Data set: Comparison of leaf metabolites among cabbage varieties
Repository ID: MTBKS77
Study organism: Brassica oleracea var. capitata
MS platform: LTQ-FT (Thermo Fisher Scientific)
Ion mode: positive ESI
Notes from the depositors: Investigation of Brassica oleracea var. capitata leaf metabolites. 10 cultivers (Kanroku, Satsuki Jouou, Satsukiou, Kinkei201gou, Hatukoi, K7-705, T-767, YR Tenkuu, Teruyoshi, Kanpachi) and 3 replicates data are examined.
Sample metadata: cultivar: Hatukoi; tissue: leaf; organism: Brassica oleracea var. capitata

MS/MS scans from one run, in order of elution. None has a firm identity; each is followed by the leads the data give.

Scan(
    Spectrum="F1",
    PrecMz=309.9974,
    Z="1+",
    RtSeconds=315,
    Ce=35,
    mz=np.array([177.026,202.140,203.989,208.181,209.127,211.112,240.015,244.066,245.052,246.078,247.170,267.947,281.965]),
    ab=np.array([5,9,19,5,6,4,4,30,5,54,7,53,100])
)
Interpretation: Reads as inorganic or metal-containing ion. This scan alone may not settle the call.

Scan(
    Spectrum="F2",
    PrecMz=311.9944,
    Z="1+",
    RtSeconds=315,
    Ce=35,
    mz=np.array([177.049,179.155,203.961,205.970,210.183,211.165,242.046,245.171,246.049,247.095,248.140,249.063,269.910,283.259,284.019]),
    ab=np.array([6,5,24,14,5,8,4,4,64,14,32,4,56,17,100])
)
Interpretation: Reads as inorganic or metal-containing ion. This scan alone may not settle the call.

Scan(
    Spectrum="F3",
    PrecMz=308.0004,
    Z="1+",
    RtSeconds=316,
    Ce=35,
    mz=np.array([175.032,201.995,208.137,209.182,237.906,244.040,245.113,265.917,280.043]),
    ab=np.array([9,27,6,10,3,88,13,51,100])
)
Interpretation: Reads as inorganic or metal-containing ion. This scan alone may not settle the call.
